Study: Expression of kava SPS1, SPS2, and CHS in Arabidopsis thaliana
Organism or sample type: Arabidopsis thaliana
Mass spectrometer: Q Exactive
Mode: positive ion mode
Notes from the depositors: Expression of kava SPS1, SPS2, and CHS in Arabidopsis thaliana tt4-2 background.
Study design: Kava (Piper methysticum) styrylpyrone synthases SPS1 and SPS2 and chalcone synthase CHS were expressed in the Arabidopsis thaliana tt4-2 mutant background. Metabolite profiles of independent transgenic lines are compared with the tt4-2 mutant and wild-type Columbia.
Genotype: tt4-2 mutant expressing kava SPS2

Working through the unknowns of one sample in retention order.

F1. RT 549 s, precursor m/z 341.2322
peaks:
  67.0543: 12  # C5H7+
  81.0699: 48  # C6H9+
  83.0855: 20  # C6H11+
  97.1013: 59  # C7H13+
  107.0857: 25  # C8H11+
  109.1013: 12  # C8H13+
  111.0442: 40  # C6H7O2+
  119.0857: 14  # C9H11+
  123.0805: 51  # C8H11O+
  125.0961: 100  # C8H13O+
  137.0963: 44  # C9H13O+
  145.1013: 16  # C11H13+
  147.0806: 15  # C10H11O+
  153.0911: 16  # C9H13O2+
  163.1117: 24  # C11H15O+
  165.0912: 13  # C10H13O2+
  171.1018: 14  # C9H15O3+
  181.1223: 23  # C11H17O2+
  189.1122: 63  # C9H17O4+
  191.1066: 17
  273.1847: 45  # C18H25O2+ (CH8O3 lost)
  291.1954: 62  # C18H27O3+ (CH6O2 lost)
Call: Tentatively the lipid FA 18:3;O3 methyl ester (C19H32O5, [M+H]+).

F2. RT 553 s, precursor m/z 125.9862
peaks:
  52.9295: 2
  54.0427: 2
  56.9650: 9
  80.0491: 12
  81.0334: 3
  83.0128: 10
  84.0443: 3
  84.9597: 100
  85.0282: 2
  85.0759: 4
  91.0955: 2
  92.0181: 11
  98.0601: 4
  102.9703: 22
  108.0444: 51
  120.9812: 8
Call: Reads as calcium adduct ion (CaC3H4NO2+).

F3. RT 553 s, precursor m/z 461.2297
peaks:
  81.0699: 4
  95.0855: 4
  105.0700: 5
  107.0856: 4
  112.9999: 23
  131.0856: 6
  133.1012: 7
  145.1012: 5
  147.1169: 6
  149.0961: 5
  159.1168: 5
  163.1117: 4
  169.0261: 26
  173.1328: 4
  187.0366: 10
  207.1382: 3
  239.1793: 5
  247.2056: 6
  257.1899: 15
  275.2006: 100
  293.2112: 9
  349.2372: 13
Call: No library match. Ranked ion formulas (unconfirmed): C22H38O8P+ 0.87; C27H34NaO5+ 0.11. If right, neutral C22H37O8P, [M+H]+. Assuming C22H38O8P+: assigned ions: 349.2372 C21H33O4+, 293.2112 C18H29O3+, 275.2006 C18H27O2+, 257.1899 C18H25O+, 247.2056 C17H27O+, 239.1793 C18H23+, 187.0366 C4H12O6P+, 173.1328 C13H17+, 169.0261 C4H10O5P+, 159.1168 C12H15+, 149.0961 C10H13O+, 147.1169 C11H15+, 145.1012 C11H13+, 133.1012 C10H13+, 131.0856 C10H11+, 112.9999 CH6O4P+, 105.0700 C8H9+.

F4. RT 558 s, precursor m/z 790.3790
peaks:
  69.0336: 6  # C4H5O+
  81.0335: 2
  85.0284: 2
  91.0391: 1
  93.0700: 2
  105.0700: 100  # C8H9+
  111.0441: 3
  119.0495: 2
  121.0649: 41  # C8H9O+
  129.0547: 8  # C6H9O3+
  147.0652: 10  # C6H11O4+
  267.1226: 5  # C14H19O5+
  387.1810: 3
Call: C44H56NO12+; most likely C22H26O6 as [2M+NH4]+. No structure assigned. This ion alone may not settle the call.

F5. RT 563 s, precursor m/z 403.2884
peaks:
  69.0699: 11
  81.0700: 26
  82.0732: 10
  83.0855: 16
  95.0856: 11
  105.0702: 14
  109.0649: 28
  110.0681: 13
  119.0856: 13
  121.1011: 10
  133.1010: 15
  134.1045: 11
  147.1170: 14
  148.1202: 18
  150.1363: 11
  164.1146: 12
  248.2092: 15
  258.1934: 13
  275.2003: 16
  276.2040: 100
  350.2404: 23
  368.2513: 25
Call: The ion is C21H40NO6+. What was isolated is the M+1 isotope of that ion.

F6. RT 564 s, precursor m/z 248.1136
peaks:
  55.0545: 6  # C4H7+
  57.0702: 5  # C4H9+
  65.0057: 9  # CH5OS+
  69.0700: 47  # C5H9+
  70.0652: 4
  81.0699: 5  # C6H9+
  83.0856: 30  # C6H11+
  84.0809: 3
  100.0218: 4
  102.0373: 7  # C4H8NS+ from *CCCN=C=S
  114.0373: 19  # C5H8NS+ from *CCCCN=C=S
  122.0963: 3
  128.0529: 12  # C6H10NS+ from *CCCCCN=C=S
  133.1008: 3
  142.0686: 4
  150.1278: 7  # C10H16N+ (CH6OS2 lost)
  151.1355: 11
  167.0891: 3
  168.1387: 4
  175.1152: 11  # C9H19OS+ from *CCCCCCCC[S+](C)[O-]
  184.1155: 100  # C10H18NS+ from *CCCCCCCCCN=C=S
  248.1137: 49  # C11H22NOS2+ (precursor)
Call: Likely 1-isothiocyanato-9-(methylsulfinyl)nonane, C[S+]([O-])CCCCCCCCCN=C=S (C11H21NOS2, [M+H]+).
Candidates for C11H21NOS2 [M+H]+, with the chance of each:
- 0.74 1-isothiocyanato-9-(methylsulfinyl)nonane, C[S+]([O-])CCCCCCCCCN=C=S
- 0.26 other

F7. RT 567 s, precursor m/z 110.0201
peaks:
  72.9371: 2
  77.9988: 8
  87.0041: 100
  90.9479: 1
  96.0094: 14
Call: Reads as magnesium adduct ion (MgC2H4N3O+).

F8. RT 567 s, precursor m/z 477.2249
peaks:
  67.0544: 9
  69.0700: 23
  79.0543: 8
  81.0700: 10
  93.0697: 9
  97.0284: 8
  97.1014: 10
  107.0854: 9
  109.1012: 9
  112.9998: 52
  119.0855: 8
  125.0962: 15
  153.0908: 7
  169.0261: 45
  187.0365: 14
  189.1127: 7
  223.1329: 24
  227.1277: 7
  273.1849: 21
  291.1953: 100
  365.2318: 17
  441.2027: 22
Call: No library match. Ranked ion formulas (unconfirmed): C22H38O9P+ 0.84; C27H34NaO6+ 0.11. If right, neutral C22H37O9P, [M+H]+. Assuming C22H38O9P+: peaks explained: 441.2027 C22H34O7P+, 365.2318 C21H33O5+, 291.1953 C18H27O3+, 273.1849 C18H25O2+, 227.1277 C12H19O4+, 223.1329 C13H19O3+, 189.1127 C9H17O4+, 187.0365 C4H12O6P+, 169.0261 C4H10O5P+, 153.0908 C9H13O2+, 125.0962 C8H13O+, 119.0855 C9H11+, 112.9998 CH6O4P+, 109.1012 C8H13+, 107.0854 C8H11+, 97.1014 C7H13+, 97.0284 C5H5O2+, 93.0697 C7H9+, 81.0700 C6H9+, 79.0543 C6H7+, 69.0700 C5H9+, 67.0544 C5H7+.

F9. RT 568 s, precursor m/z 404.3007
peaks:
  57.0338: 2
  67.0544: 2
  69.0336: 12  # C4H5O+
  81.0335: 2
  81.0699: 2
  83.0491: 3
  85.0284: 3
  87.0441: 1
  91.0391: 2
  93.0699: 5  # C7H9+
  99.0439: 1
  99.0805: 2
  103.0389: 1
  105.0699: 100  # C8H9+
  111.0441: 4  # C6H7O2+
  119.0491: 4
  121.0648: 49  # C8H9O+
  129.0546: 9  # C6H9O3+
  147.0652: 8  # C6H11O4+
  149.1324: 3
  159.1170: 2
  269.1747: 5
Call: C21H42NO6+; most likely C21H38O6 as [M+NH4]+. No structure assigned.

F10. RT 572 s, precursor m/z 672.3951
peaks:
  67.0544: 10  # C5H7+
  95.0853: 2
  109.1013: 28  # C8H13+
  119.0855: 5  # C9H11+
  131.0861: 2
  145.1014: 7  # C11H13+
  149.0958: 7  # C10H13O+
  155.1064: 10  # C9H15O2+
  163.1119: 11  # C11H15O+
  173.1175: 26  # C9H17O3+
  177.1651: 3
  179.1069: 5  # C11H15O2+
  201.1643: 9  # C15H21+
  219.1745: 20  # C15H23O+
  229.1423: 63
  247.1692: 46  # C16H23O2+
  265.1798: 58  # C16H25O3+
  275.2015: 2
  321.2061: 100  # C19H29O4+
  339.2165: 46  # C19H31O5+
  475.3059: 35  # C28H43O6+
  493.3152: 6  # C28H45O7+
Call: Ion formula probably C34H58NO12+.

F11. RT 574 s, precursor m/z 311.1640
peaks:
  57.0701: 7  # C4H9+
  83.0855: 16  # C6H11+
  95.0492: 28  # C6H7O+
  97.1012: 12  # C7H13+
  107.0856: 14  # C8H11+
  111.0441: 10  # C6H7O2+
  119.0492: 22  # C8H7O+
  121.1012: 8  # C9H13+
  125.0961: 18  # C8H13O+
  131.0856: 11  # C10H11+
  145.1012: 9  # C11H13+
  149.0961: 23  # C10H13O+
  157.1012: 11  # C12H13+
  163.1117: 24  # C11H15O+
  181.1224: 8  # C11H17O2+
  189.1121: 7
  209.1172: 100  # C12H17O3+
  223.1328: 44  # C13H19O3+ (C7H4 lost)
  237.1121: 87
  255.1227: 8
  275.2005: 37
  293.2105: 14
Call: Ion formula probably C20H23O3+. A better scan would help confirm this.

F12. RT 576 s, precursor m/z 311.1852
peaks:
  55.0545: 12  # C4H7+
  83.0855: 34  # C6H11+
  95.0492: 59  # C6H7O+
  97.1013: 25  # C7H13+
  107.0856: 34  # C8H11+
  109.1012: 12  # C8H13+
  111.0441: 19  # C6H7O2+
  121.1011: 16  # C9H13+
  125.0961: 37  # C8H13O+
  133.1011: 13  # C10H13+
  145.1012: 21  # C11H13+
  149.0961: 48  # C10H13O+
  163.1117: 53  # C11H15O+
  181.1223: 15  # C11H17O2+
  191.1066: 13  # C12H15O2+
  205.1226: 15  # C13H17O2+
  209.1172: 100  # C12H17O3+
  223.1328: 98  # C13H19O3+ (C4H8O2 lost)
  237.1121: 85  # C13H17O4+ (C4H10O lost)
  257.1909: 12
  275.2005: 81
  293.2108: 28
Call: C17H27O5+; most likely C17H26O5 as [M+H]+. No structure assigned.

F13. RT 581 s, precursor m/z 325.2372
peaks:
  67.0544: 43  # C5H7+
  79.0543: 30  # C6H7+
  81.0699: 68  # C6H9+
  93.0700: 46  # C7H9+
  95.0856: 66  # C7H11+
  107.0856: 49  # C8H11+
  109.1013: 59  # C8H13+
  119.0856: 21  # C9H11+
  121.1012: 84  # C9H13+
  123.1169: 44  # C9H15+
  131.0856: 25  # C10H11+
  133.1012: 36  # C10H13+
  135.1169: 100  # C10H15+
  137.1326: 12  # C10H17+
  145.1013: 27  # C11H13+
  147.1169: 24  # C11H15+
  149.1326: 54  # C11H17+
  159.1169: 39  # C12H15+
  173.1326: 31  # C13H17+
  205.1951: 19  # C15H25+
  215.1795: 100  # C16H23+
  233.1901: 73  # C16H25O+ (C3H8O3 lost)
Call: Probably MG 16:3, C19H32O4, as [M+H]+.

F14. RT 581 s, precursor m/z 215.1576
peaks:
  59.9905: 1
  74.0965: 100  # C4H12N+ from *N(CC)CC
  83.0856: 9  # C6H11+ from *C1CCCCC1
  88.0217: 3
  116.0529: 29  # C5H10NS+ from *C(=S)N(CC)CC
  131.0861: 1
  142.0688: 3
  215.1584: 17  # C11H23N2S+ (precursor)
Call: Likely 3-cyclohexyl-1,1-diethylthiourea, CCN(CC)C(=S)NC1CCCCC1 (C11H22N2S, [M+H]+).
Candidates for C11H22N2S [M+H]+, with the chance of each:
- 0.77 3-cyclohexyl-1,1-diethylthiourea, CCN(CC)C(=S)NC1CCCCC1
- 0.23 other

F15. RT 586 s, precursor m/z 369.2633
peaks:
  67.0543: 11  # C5H7+
  71.0856: 11  # C5H11+
  81.0699: 16  # C6H9+
  83.0855: 13  # C6H11+
  93.0699: 12  # C7H9+
  95.0857: 12  # C7H11+
  99.0805: 12  # C6H11O+
  105.0700: 14  # C8H9+
  107.0855: 12  # C8H11+
  109.1013: 9  # C8H13+
  119.0856: 9  # C9H11+
  121.1012: 10  # C9H13+
  131.0854: 10  # C10H11+
  133.1014: 16  # C10H13+
  145.1015: 11  # C11H13+
  147.1171: 20  # C11H15+
  257.1899: 9  # C18H25O+
  259.1964: 18
  275.2007: 31  # C18H27O2+ (C3H10O3 lost)
  276.2042: 27
  277.2070: 100
  351.2437: 11
Call: Ion formula probably C21H37O5+.

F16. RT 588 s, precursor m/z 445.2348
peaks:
  81.0698: 14  # C6H9+
  112.9998: 100  # CH6O4P+
  119.0856: 23  # C9H11+
  121.1013: 14  # C9H13+
  131.0855: 12  # C10H11+
  133.1011: 19  # C10H13+
  135.1168: 16  # C10H15+
  145.1012: 16  # C11H13+
  147.1168: 28  # C11H15+
  149.1327: 14  # C11H17+
  159.1168: 18  # C12H15+
  161.1325: 47  # C12H17+
  169.0260: 59  # C4H10O5P+
  171.1169: 14  # C13H15+
  173.1326: 18  # C13H17+
  175.1482: 38  # C13H19+
  185.1324: 16  # C14H17+
  187.0367: 37  # C4H12O6P+
  231.2104: 11  # C17H27+
  241.1950: 74  # C18H25+
  259.2056: 72  # C18H27O+
  333.2423: 44  # C21H33O3+
Call: C22H38O7P+; most likely C22H37O7P as [M+H]+. No structure assigned.
Candidates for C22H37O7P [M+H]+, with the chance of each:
- 0.08 CCC=CCC=CCC=CCC=CCCCCC(=O)OCC(O)COP(=O)(O)OC (in silico)
- 0.03 CCC=CCC=CCC=CCC=CCCCCC(=O)OC(CO)COP(=O)(O)OC (in silico)
- 0.89 other

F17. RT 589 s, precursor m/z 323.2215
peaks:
  67.0543: 33  # C5H7+
  79.0542: 30  # C6H7+
  81.0700: 100  # C6H9+
  83.0855: 36  # C6H11+
  93.0699: 39  # C7H9+
  95.0490: 27  # C6H7O+
  95.0855: 29  # C7H11+
  97.0648: 25  # C6H9O+
  97.1014: 55  # C7H13+
  107.0854: 33  # C8H11+
  109.1013: 30  # C8H13+
  111.0440: 27  # C6H7O2+
  121.1013: 26  # C9H13+
  123.0805: 66  # C8H11O+
  125.0962: 73  # C8H13O+
  137.0960: 28  # C9H13O+
  163.1115: 74  # C11H15O+
  165.0913: 25  # C10H13O2+
  181.1225: 27  # C11H17O2+
  193.1224: 54  # C12H17O2+
  273.1858: 30  # C18H25O2+ (CH6O2 lost)
  291.1954: 84  # C18H27O3+ (CH4O lost)
Call: Tentatively the lipid FA 18:4;O2 methyl ester (C19H30O4, [M+H]+).

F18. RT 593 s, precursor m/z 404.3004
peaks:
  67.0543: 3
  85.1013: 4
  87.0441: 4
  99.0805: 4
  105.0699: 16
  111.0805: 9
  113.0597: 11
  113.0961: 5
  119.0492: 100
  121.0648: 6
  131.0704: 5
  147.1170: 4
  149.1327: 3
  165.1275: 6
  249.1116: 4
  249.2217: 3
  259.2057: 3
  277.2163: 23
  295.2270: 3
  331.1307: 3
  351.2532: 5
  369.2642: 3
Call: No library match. Ranked ion formulas (unconfirmed): C21H42NO6+ 0.76. Assuming C21H42NO6+: assigned ions: 351.2532 C21H35O4+, 277.2163 C18H29O2+, 165.1275 C11H17O+, 147.1170 C11H15+, 131.0704 C6H11O3+, 121.0648 C8H9O+, 119.0492 C8H7O+, 113.0961 C7H13O+, 113.0597 C6H9O2+, 111.0805 C7H11O+, 105.0699 C8H9+, 99.0805 C6H11O+.

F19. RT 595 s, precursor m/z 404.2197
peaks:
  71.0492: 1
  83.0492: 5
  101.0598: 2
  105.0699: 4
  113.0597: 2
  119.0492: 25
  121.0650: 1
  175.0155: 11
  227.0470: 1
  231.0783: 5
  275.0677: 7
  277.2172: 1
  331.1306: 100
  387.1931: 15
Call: Reads as metal adduct ion.

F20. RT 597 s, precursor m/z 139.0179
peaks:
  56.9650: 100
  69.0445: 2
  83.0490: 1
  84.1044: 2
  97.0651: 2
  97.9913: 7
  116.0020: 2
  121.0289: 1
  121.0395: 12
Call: Reads as calcium adduct ion (CaC4H7N2O+). A better scan would help confirm this.

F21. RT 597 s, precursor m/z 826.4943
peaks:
  81.0699: 47  # C6H9+
  119.0856: 16  # C9H11+
  123.0804: 15  # C8H11O+
  125.0961: 18  # C8H13O+
  131.0856: 14  # C10H11+
  145.1012: 23  # C11H13+
  149.0961: 17  # C10H13O+
  163.1117: 47  # C11H15O+
  189.1118: 22  # C9H17O4+
  191.1066: 17  # C12H15O2+
  201.1638: 17  # C15H21+
  219.1743: 34  # C15H23O+
  227.1276: 20  # C12H19O4+
  229.1587: 24  # C16H21O+
  247.1692: 58  # C16H23O2+
  265.1797: 60  # C16H25O3+
  273.1848: 100  # C18H25O2+
  291.1953: 93  # C18H27O3+
  321.2060: 98  # C19H29O4+
  339.2166: 28  # C19H31O5+
  365.2322: 15  # C21H33O5+
  611.3940: 21
Call: C43H72NO14+; most likely C43H68O14 as [M+NH4]+. No structure assigned.

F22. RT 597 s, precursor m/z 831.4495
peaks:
  85.0276: 1
  91.0382: 1
  163.1108: 1
  201.1624: 1
  219.1745: 1
  243.0838: 2
  247.1685: 2
  265.1791: 1
  287.1628: 1
  321.2064: 2
  349.1985: 8  # C18H30NaO5+
  405.2244: 1
  497.1977: 1
  505.2407: 60  # C25H38NaO9+
  567.2776: 25  # C27H44NaO11+
  577.2612: 1
  591.2769: 1
  647.3384: 1
  669.3950: 3
  715.3658: 1
  761.3717: 2
  831.4497: 100  # C43H68NaO14+ (precursor)
Call: C43H68NaO14+; most likely C43H68O14 as [M+Na]+. No structure assigned.
